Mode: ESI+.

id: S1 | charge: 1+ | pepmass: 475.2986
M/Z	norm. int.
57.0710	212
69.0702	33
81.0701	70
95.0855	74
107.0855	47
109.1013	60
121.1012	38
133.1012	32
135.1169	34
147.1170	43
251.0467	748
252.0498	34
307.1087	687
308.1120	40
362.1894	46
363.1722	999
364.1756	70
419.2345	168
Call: Tentatively bis(2,4-ditert-butylphenyl) hydrogen phosphate, CC(C)(C)c1ccc(OP(=O)(O)Oc2ccc(C(C)(C)C)cc2C(C)(C)C)c(C(C)(C)C)c1 (C28H43O4P, [M+H]+). Likely class: Organic phosphoric acids and derivatives. Retention time: 5.7 min.
Annotated peaks: 81.0701 = C6H9+; 95.0855 = C7H11+; 107.0855 = C8H11+; 109.1013 = C8H13+; 147.1170 = C11H15+; 251.0467 = C12H12O4P+; 307.1087 = C16H20O4P+; 363.1722 = C20H28O4P+; 419.2345 = C24H36O4P+
Chance of each structure for C28H43O4P [M+H]+: bis(2,4-ditert-butylphenyl) hydrogen phosphate, CC(C)(C)c1ccc(OP(=O)(O)Oc2ccc(C(C)(C)C)cc2C(C)(C)C)c(C(C)(C)C)c1, p=0.56; other, p=0.44

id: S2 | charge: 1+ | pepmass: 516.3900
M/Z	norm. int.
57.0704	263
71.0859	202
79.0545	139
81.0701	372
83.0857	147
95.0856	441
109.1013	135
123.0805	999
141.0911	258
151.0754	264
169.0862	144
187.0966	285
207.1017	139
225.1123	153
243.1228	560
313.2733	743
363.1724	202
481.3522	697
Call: Tentative composition C28H54NO7+. Retention time: 5.7 min.
Annotated peaks: 57.0704 = C4H9+; 71.0859 = C5H11+; 79.0545 = C6H7+; 81.0701 = C6H9+; 83.0857 = C6H11+; 95.0856 = C7H11+; 109.1013 = C8H13+; 141.0911 = C8H13O2+; 151.0754 = C9H11O2+; 169.0862 = C9H13O3+; 187.0966 = C9H15O4+; 207.1017 = C12H15O3+; 225.1123 = C12H17O4+; 243.1228 = C12H19O5+; 313.2733 = C19H37O3+; 481.3522 = C28H49O6+

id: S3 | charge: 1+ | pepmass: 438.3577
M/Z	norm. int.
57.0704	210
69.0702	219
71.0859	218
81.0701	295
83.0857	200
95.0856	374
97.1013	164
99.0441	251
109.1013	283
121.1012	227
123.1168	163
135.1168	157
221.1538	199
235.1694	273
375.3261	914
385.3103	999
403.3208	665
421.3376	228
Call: Ion C26H48NO4+, likely [M+NH4]+ of C26H44O4; structure open. A better scan would help confirm this. Retention time: 5.8 min.
Annotated peaks: 57.0704 = C4H9+; 69.0702 = C5H9+; 71.0859 = C5H11+; 81.0701 = C6H9+; 83.0857 = C6H11+; 95.0856 = C7H11+; 97.1013 = C7H13+; 99.0441 = C5H7O2+; 109.1013 = C8H13+; 123.1168 = C9H15+; 135.1168 = C10H15+; 221.1538 = C14H21O2+; 235.1694 = C15H23O2+; 375.3261 = C25H43O2+; 385.3103 = C26H41O2+; 403.3208 = C26H43O3+

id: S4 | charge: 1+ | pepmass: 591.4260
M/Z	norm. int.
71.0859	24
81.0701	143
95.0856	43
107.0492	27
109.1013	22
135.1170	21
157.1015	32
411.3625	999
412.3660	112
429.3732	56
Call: [M+H]+ of C35H58O7; a weak lead is CCC(CCC(C)C1CCC2C3C(=O)C=C4CC(OC5OC(CO)C(O)C(O)C5O)CCC4(C)C3CCC12C)C(C)C or something close to it. Likely class: Steroids and steroid derivatives. Retention time: 5.7 min.
Annotated peaks: 81.0701 = C6H9+; 95.0856 = C7H11+; 411.3625 = C29H47O+; 429.3732 = C29H49O2+
Chance of each structure for C35H58O7 [M+H]+: CCC(CCC(C)C1CCC2C3C(=O)C=C4CC(OC5OC(CO)C(O)C(O)C5O)CCC4(C)C3CCC12C)C(C)C, p=0.67; other, p=0.33

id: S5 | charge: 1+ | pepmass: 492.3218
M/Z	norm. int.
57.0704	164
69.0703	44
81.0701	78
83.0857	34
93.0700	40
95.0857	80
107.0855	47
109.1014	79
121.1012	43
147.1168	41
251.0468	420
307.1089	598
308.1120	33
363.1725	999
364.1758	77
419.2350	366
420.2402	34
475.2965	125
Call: Tentatively bis(2,4-ditert-butylphenyl) hydrogen phosphate, CC(C)(C)c1ccc(OP(=O)(O)Oc2ccc(C(C)(C)C)cc2C(C)(C)C)c(C(C)(C)C)c1 (C28H43O4P, [M+NH4]+). Likely class: Organic phosphoric acids and derivatives. Retention time: 5.8 min.
Annotated peaks: 57.0704 = C4H9+; 69.0703 = C5H9+; 81.0701 = C6H9+; 93.0700 = C7H9+; 95.0857 = C7H11+; 107.0855 = C8H11+; 109.1014 = C8H13+; 147.1168 = C11H15+; 251.0468 = C12H12O4P+; 307.1089 = C16H20O4P+; 363.1725 = C20H28O4P+; 419.2350 = C24H36O4P+; 475.2965 = C28H44O4P+
Chance of each structure for C28H43O4P [M+NH4]+: bis(2,4-ditert-butylphenyl) hydrogen phosphate, CC(C)(C)c1ccc(OP(=O)(O)Oc2ccc(C(C)(C)C)cc2C(C)(C)C)c(C(C)(C)C)c1, p=0.61; bis(2,6-ditert-butylphenyl) hydrogen phosphate, CC(C)(C)c1cccc(C(C)(C)C)c1OP(=O)(O)Oc1c(C(C)(C)C)cccc1C(C)(C)C, p=0.04; bis(3,5-ditert-butylphenyl) hydrogen phosphate, CC(C)(C)c1cc(OP(=O)(O)Oc2cc(C(C)(C)C)cc(C(C)(C)C)c2)cc(C(C)(C)C)c1, p=0.03; other, p=0.32

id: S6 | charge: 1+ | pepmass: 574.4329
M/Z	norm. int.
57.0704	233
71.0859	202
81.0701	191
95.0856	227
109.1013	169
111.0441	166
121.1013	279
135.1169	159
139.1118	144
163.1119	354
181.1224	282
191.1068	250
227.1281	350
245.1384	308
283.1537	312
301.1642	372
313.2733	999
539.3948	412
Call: Tentative composition C31H60NO8+. Retention time: 5.7 min.
Annotated peaks: 57.0704 = C4H9+; 71.0859 = C5H11+; 81.0701 = C6H9+; 95.0856 = C7H11+; 109.1013 = C8H13+; 111.0441 = C6H7O2+; 135.1169 = C10H15+; 139.1118 = C9H15O+; 163.1119 = C11H15O+; 181.1224 = C11H17O2+; 191.1068 = C12H15O2+; 227.1281 = C12H19O4+; 245.1384 = C12H21O5+; 283.1537 = C15H23O5+; 301.1642 = C15H25O6+; 313.2733 = C19H37O3+; 539.3948 = C31H55O7+

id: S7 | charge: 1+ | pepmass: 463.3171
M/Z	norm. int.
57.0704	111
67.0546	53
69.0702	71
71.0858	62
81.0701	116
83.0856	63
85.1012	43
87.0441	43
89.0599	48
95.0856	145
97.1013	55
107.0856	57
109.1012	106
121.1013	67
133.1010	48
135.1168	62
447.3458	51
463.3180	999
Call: Ion C29H44NaO3+, likely [M+Na]+ of C29H44O3; structure open. Another ion of the same compound would help confirm this. Retention time: 5.8 min.
Annotated peaks: 57.0704 = C4H9+; 67.0546 = C5H7+; 69.0702 = C5H9+; 71.0858 = C5H11+; 81.0701 = C6H9+; 83.0856 = C6H11+; 85.1012 = C6H13+; 87.0441 = C4H7O2+; 95.0856 = C7H11+; 97.1013 = C7H13+; 107.0856 = C8H11+; 109.1012 = C8H13+; 135.1168 = C10H15+; 463.3180 = C29H44NaO3+ precursor

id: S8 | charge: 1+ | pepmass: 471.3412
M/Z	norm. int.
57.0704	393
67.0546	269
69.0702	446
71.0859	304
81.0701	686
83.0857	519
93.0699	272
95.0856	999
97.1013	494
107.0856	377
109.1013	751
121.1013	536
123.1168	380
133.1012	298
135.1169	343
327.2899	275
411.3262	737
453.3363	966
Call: Low-mass fragments fit 135.1169 C10H15+, 123.1168 C9H15+, 109.1013 C8H13+, 107.0856 C8H11+, 97.1013 C7H13+, 95.0856 C7H11+, 93.0699 C7H9+, 83.0857 C6H11+, 81.0701 C6H9+, 71.0859 C5H11+, 69.0702 C5H9+, 67.0546 C5H7+, 57.0704 C4H9+. No confident formula. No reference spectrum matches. Retention time: 5.8 min.

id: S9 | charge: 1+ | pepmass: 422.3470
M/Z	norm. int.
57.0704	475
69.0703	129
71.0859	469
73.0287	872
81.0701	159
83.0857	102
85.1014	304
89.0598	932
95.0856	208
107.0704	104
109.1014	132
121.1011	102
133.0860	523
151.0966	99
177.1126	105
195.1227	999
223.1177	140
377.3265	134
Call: Ion C22H48NO6+, likely [M+NH4]+ of C22H44O6; structure open. Likely class: Carboxylic acids and derivatives. A better scan would help confirm this. Retention time: 5.7 min.
Annotated peaks: 57.0704 = C4H9+; 69.0703 = C5H9+; 71.0859 = C5H11+; 73.0287 = C3H5O2+; 81.0701 = C6H9+; 83.0857 = C6H11+; 85.1014 = C6H13+; 95.0856 = C7H11+; 107.0704 = C4H11O3+; 109.1014 = C8H13+; 151.0966 = C6H15O4+; 195.1227 = C8H19O5+; 223.1177 = C9H19O6+; 377.3265 = C21H45O5+
Chance of each structure for C22H44O6 [M+NH4]+: CCCCCCCCCCCCCOCCOCCOCCOCCOC=O (in silico), p=0.16; other, p=0.84

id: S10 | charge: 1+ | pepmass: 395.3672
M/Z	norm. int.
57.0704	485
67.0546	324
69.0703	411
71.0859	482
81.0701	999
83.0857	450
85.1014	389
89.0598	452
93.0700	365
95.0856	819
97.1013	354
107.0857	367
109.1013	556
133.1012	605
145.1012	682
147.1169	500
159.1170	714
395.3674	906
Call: Ion C29H47+, likely [M+H-2H2O]+ of C29H50O2; structure open. Likely class: Steroids and steroid derivatives. Retention time: 5.7 min.
Annotated peaks: 57.0704 = C4H9+; 67.0546 = C5H7+; 69.0703 = C5H9+; 71.0859 = C5H11+; 81.0701 = C6H9+; 83.0857 = C6H11+; 85.1014 = C6H13+; 93.0700 = C7H9+; 95.0856 = C7H11+; 97.1013 = C7H13+; 107.0857 = C8H11+; 109.1013 = C8H13+; 145.1012 = C11H13+; 147.1169 = C11H15+; 159.1170 = C12H15+; 395.3674 = C29H47+ precursor

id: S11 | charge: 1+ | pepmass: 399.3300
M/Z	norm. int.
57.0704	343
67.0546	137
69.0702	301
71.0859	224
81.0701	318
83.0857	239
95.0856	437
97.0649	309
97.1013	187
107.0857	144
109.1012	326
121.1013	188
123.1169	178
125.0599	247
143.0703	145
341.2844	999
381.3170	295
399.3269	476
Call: Low-mass fragments fit 143.0703 C7H11O3+, 125.0599 C7H9O2+, 123.1169 C9H15+, 109.1012 C8H13+, 107.0857 C8H11+, 97.1013 C7H13+, 97.0649 C6H9O+, 95.0856 C7H11+, 83.0857 C6H11+, 81.0701 C6H9+, 71.0859 C5H11+, 69.0702 C5H9+, 67.0546 C5H7+, 57.0704 C4H9+. No confident formula. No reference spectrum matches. Retention time: 5.8 min.

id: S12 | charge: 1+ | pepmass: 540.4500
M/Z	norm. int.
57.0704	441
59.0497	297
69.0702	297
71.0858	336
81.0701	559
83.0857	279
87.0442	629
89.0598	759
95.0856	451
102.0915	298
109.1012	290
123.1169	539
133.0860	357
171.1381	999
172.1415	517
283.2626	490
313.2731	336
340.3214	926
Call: Tentative composition C28H62NO8+. Likely class: Organooxygen compounds. A better scan would help confirm this. Retention time: 5.7 min.
Annotated peaks: 57.0704 = C4H9+; 59.0497 = C3H7O+; 69.0702 = C5H9+; 71.0858 = C5H11+; 81.0701 = C6H9+; 83.0857 = C6H11+; 87.0442 = C4H7O2+; 95.0856 = C7H11+; 109.1012 = C8H13+; 123.1169 = C9H15+; 171.1381 = C10H19O2+; 283.2626 = C18H35O2+

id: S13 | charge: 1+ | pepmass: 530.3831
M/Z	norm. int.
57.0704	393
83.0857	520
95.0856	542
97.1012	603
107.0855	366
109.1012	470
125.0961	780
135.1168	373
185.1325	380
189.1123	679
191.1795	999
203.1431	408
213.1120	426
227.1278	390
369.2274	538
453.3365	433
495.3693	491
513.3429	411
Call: The ion is C32H52NO5+. A better scan would help confirm this. Retention time: 5.8 min.
Annotated peaks: 57.0704 = C4H9+; 83.0857 = C6H11+; 95.0856 = C7H11+; 97.1012 = C7H13+; 107.0855 = C8H11+; 109.1012 = C8H13+; 135.1168 = C10H15+; 185.1325 = C14H17+; 189.1123 = C9H17O4+; 191.1795 = C14H23+; 203.1431 = C14H19O+; 213.1120 = C11H17O4+; 227.1278 = C12H19O4+; 453.3365 = C30H45O3+; 495.3693 = C32H49NO3+•

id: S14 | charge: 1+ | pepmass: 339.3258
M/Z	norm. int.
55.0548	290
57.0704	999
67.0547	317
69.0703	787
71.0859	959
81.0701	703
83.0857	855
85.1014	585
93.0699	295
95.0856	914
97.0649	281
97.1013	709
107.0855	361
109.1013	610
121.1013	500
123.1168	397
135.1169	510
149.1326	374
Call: [M+H-H2O]+ of C22H44O3; a weak lead is 8-hydroxydocosanoic acid, CCCCCCCCCCCCCCC(O)CCCCCCC(=O)O or something close to it. Likely class: Fatty Acyls. Retention time: 5.8 min.
Annotated peaks: 55.0548 = C4H7+; 57.0704 = C4H9+; 67.0547 = C5H7+; 69.0703 = C5H9+; 71.0859 = C5H11+; 81.0701 = C6H9+; 83.0857 = C6H11+; 85.1014 = C6H13+; 93.0699 = C7H9+; 95.0856 = C7H11+; 97.0649 = C6H9O+; 97.1013 = C7H13+; 107.0855 = C8H11+; 109.1013 = C8H13+; 123.1168 = C9H15+; 135.1169 = C10H15+; 149.1326 = C11H17+

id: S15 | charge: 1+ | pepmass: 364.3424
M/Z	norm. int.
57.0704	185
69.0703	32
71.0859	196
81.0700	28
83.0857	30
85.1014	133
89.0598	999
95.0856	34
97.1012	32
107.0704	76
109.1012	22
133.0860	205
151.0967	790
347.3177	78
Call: [M+NH4]+ of C20H42O4; a weak lead is 2-[2-(2-tetradecoxyethoxy)ethoxy]ethanol, CCCCCCCCCCCCCCOCCOCCOCCO or something close to it. Likely class: Organooxygen compounds. Retention time: 5.7 min.
Annotated peaks: 57.0704 = C4H9+; 71.0859 = C5H11+; 85.1014 = C6H13+; 107.0704 = C4H11O3+; 151.0967 = C6H15O4+; 347.3177 = C20H43O4+
Chance of each structure for C20H42O4 [M+NH4]+: 2-[2-(2-tetradecoxyethoxy)ethoxy]ethanol, CCCCCCCCCCCCCCOCCOCCOCCO, p=0.60; other, p=0.40

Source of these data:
Source: Homo sapiens
Instrument: Q Exactive
Extract: ethanol-water (9:1)
Material: nasal cavity
Clinical group: healthy
Method: C18 positive ESI, Q Exactive
Data set: Amerindians UrbanizationGradient
MassIVE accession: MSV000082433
